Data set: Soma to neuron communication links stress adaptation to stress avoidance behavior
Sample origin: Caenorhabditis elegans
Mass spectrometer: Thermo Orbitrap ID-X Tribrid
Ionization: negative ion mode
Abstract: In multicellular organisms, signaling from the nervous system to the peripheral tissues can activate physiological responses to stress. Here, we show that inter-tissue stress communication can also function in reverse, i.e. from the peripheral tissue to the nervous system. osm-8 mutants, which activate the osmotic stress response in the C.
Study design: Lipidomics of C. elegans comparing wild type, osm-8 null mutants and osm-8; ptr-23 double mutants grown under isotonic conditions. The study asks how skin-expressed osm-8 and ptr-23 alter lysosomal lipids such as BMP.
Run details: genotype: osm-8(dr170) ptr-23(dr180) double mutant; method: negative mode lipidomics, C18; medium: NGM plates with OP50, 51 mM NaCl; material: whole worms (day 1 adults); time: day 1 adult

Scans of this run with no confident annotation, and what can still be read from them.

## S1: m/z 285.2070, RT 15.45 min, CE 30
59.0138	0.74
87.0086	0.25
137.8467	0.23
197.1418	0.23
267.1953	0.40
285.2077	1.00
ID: C16H29O4-; most likely C16H30O4 as [M-H]-. No structure assigned. (p = 0.76) The spectrum may be mixed.
Peak formulas, by exact mass: m/z 285.2077 precursor | m/z 87.0086 C3H3O3- | m/z 59.0138 C2H3O2-

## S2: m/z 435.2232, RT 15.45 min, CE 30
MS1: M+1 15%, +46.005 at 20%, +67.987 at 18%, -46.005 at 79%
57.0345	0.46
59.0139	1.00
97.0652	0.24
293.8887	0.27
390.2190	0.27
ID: Best ion formula, uncertain: C20H35O10-. (p = 0.54).
Peak formulas, by exact mass: m/z 97.0652 C6H9O- | m/z 59.0139 C2H3O2- | m/z 57.0345 C3H5O-

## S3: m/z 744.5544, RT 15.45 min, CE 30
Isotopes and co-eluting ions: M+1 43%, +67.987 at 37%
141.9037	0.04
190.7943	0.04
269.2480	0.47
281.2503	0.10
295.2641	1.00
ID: Probably PE 36:1, C41H80NO8P, as [M-H]-. (p = 0.87).
Peak formulas, by exact mass: m/z 295.2641 C19H35O2- | m/z 269.2480 C17H33O2-

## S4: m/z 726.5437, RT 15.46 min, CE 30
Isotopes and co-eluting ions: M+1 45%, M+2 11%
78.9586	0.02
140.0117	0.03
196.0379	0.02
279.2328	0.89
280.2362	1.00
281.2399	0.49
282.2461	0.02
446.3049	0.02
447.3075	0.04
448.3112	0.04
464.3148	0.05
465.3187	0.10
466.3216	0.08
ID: Composition C41H77NO7P-; not identified further. Likely class: Glycerophospholipids. (p = 1.00).
Peak formulas, by exact mass: m/z 464.3148 C23H47NO6P- | m/z 279.2328 C18H31O2-

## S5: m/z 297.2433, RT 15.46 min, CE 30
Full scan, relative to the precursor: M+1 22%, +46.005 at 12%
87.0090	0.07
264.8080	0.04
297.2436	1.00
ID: Composition C18H33O3-; not identified further. This scan alone may not settle the call. (p = 0.96).
Peak formulas, by exact mass: m/z 297.2436 precursor | m/z 87.0090 C3H3O3-

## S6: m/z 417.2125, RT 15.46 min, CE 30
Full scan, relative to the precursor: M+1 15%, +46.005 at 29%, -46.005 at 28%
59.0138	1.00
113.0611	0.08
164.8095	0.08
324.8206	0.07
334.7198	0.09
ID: Best ion formula, uncertain: C20H33O9-. (p = 0.72).
Peak formulas, by exact mass: m/z 113.0611 C6H9O2- | m/z 59.0138 C2H3O2-

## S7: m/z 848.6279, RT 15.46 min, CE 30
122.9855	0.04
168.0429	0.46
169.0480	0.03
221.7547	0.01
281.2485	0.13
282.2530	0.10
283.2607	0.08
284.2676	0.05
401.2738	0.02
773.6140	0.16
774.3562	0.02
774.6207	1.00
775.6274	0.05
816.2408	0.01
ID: Best ion formula, uncertain: C46H89NO10P-. What was isolated is the M+2 isotope of that ion. The spectrum may be mixed.

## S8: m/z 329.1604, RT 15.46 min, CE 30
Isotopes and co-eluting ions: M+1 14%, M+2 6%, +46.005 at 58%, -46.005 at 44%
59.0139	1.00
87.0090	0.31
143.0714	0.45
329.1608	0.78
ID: Best ion formula, uncertain: C16H25O7-. This scan alone may not settle the call. (p = 0.87).
Peak formulas, by exact mass: m/z 329.1608 precursor | m/z 143.0714 C7H11O3- | m/z 87.0090 C3H3O3- | m/z 59.0139 C2H3O2-

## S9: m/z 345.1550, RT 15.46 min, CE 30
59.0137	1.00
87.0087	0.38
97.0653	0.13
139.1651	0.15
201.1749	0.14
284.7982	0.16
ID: Best ion formula, uncertain: C16H25O8-. (p = 0.81) The spectrum may be mixed.
Peak formulas, by exact mass: m/z 97.0653 C6H9O- | m/z 87.0087 C3H3O3- | m/z 59.0137 C2H3O2-

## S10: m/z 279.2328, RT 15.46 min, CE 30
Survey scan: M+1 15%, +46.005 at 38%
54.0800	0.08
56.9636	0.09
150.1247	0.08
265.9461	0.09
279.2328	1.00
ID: Composition C18H31O2-; not identified further. May be an in-source fragment.

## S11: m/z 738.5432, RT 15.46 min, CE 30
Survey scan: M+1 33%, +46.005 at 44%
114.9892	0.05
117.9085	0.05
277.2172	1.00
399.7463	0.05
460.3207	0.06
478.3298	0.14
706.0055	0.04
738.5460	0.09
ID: Best ion formula, uncertain: C42H77NO7P-.
Peak formulas, by exact mass: m/z 738.5460 precursor | m/z 478.3298 C24H49NO6P- | m/z 460.3207 C24H47NO5P- | m/z 277.2172 C18H29O2-

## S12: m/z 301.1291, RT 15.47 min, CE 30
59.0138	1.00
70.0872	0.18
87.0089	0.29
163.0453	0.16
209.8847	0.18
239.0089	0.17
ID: Best ion formula, uncertain: C14H21O7-. (p = 0.59) The spectrum may be mixed.
Peak formulas, by exact mass: m/z 87.0089 C3H3O3- | m/z 59.0138 C2H3O2-

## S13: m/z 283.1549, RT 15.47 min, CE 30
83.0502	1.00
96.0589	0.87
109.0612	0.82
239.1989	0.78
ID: Composition C15H23O5-; not identified further. This scan alone may not settle the call. (p = 0.91) The spectrum may be mixed.
Peak formulas, by exact mass: m/z 83.0502 C5H7O-

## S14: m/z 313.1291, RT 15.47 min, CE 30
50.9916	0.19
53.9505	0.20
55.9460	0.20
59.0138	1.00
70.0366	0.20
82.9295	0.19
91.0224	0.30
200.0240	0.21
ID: Best ion formula, uncertain: C15H21O7-. This scan alone may not settle the call. The spectrum may be mixed.

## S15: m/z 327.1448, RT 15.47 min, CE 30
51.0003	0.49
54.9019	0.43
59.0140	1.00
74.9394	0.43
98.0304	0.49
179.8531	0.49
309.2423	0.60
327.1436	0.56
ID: Best ion formula, uncertain: C16H23O7-. This scan alone may not settle the call. The spectrum may be mixed.

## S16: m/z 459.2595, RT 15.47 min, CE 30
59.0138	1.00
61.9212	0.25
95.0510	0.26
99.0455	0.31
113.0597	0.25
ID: Best ion formula, uncertain: C23H39O9-. (p = 0.57) The spectrum may be mixed.
Peak formulas, by exact mass: m/z 99.0455 C5H7O2- | m/z 95.0510 C6H7O- | m/z 59.0138 C2H3O2-

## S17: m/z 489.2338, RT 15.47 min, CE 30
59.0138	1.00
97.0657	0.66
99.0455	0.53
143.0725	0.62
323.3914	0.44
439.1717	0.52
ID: Best ion formula, uncertain: C23H37O11-. This scan alone may not settle the call. (p = 0.69) The spectrum may be mixed.
Peak formulas, by exact mass: m/z 99.0455 C5H7O2- | m/z 97.0657 C6H9O- | m/z 59.0138 C2H3O2-

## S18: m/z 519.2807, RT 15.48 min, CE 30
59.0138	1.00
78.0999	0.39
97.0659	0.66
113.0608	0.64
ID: Best ion formula, uncertain: C25H43O11-. This scan alone may not settle the call. (p = 0.77) The spectrum may be mixed.
Peak formulas, by exact mass: m/z 113.0608 C6H9O2- | m/z 97.0659 C6H9O- | m/z 59.0138 C2H3O2-

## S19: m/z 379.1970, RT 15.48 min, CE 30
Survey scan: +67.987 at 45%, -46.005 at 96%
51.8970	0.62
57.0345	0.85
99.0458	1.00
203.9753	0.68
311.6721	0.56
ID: Best ion formula, uncertain: C17H31O9-. This scan alone may not settle the call. Some main peaks are unassigned, so the spectrum may be mixed.

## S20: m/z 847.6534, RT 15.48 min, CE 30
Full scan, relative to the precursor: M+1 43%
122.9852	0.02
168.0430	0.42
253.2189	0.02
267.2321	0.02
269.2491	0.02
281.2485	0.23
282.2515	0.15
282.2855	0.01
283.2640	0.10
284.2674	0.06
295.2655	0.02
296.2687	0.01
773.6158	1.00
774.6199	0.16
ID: Probably SM 39:1;O3, C44H89N2O7P, as [M+CH3COO]-. (p = 0.89).
Peak formulas, by exact mass: m/z 773.6158 C43H86N2O7P- | m/z 283.2640 C18H35O2- | m/z 281.2485 C18H33O2- | m/z 168.0430 C4H11NO4P-

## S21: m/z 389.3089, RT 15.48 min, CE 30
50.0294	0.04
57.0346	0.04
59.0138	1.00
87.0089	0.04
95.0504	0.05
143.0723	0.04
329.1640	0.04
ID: Tentative formulas, best first: C22H45O3S-, score 0.69. The first would be C22H46O3S as [M-H]-. If C22H45O3S-: peaks explained: 143.0723 C7H11O3-, 95.0504 C6H7O-, 59.0138 C2H3O2-, 57.0346 C3H5O-. The spectrum may be mixed.

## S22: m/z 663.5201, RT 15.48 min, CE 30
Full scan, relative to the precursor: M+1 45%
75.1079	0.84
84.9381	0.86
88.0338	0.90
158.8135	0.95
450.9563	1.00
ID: Likely inorganic or metal-containing ion. (p = 0.65)

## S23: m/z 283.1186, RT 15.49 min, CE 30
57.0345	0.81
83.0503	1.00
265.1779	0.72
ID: Best ion formula, uncertain: C14H19O6-. (p = 0.66) The spectrum may be mixed.
Peak formulas, by exact mass: m/z 83.0503 C5H7O- | m/z 57.0345 C3H5O-

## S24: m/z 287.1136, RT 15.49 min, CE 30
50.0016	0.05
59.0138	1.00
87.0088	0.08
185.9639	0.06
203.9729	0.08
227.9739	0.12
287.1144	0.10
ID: Best ion formula, uncertain: C13H19O7-. (p = 0.56) The spectrum may be mixed.
Peak formulas, by exact mass: m/z 287.1144 precursor | m/z 87.0088 C3H3O3- | m/z 59.0138 C2H3O2-

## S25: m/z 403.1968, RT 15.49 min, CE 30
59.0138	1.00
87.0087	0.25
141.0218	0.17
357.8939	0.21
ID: Best ion formula, uncertain: C19H31O9-. (p = 0.72) The spectrum may be mixed.
Peak formulas, by exact mass: m/z 87.0087 C3H3O3- | m/z 59.0138 C2H3O2-

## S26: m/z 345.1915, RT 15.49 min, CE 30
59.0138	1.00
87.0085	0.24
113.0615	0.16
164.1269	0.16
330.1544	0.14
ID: Best ion formula, uncertain: C17H29O7-. (p = 0.85) The spectrum may be mixed.
Peak formulas, by exact mass: m/z 113.0615 C6H9O2- | m/z 87.0085 C3H3O3- | m/z 59.0138 C2H3O2-

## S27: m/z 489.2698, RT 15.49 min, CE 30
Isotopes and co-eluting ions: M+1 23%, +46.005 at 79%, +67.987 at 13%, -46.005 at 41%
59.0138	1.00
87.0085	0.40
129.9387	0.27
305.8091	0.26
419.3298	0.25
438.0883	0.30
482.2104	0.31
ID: No confident match or formula.

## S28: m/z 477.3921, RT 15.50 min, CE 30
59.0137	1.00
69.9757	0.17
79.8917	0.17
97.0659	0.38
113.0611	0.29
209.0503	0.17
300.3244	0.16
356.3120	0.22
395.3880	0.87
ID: Unassigned. The spectrum may be mixed.

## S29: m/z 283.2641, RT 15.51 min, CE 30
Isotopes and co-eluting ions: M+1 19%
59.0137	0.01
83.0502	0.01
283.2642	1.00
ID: C18H35O2-; most likely C18H36O2 as [M-H]-. No structure assigned. Likely class: Fatty Acyls. This scan alone may not settle the call. (p = 0.86).
Peak formulas, by exact mass: m/z 283.2642 precursor | m/z 83.0502 C5H7O- | m/z 59.0137 C2H3O2-
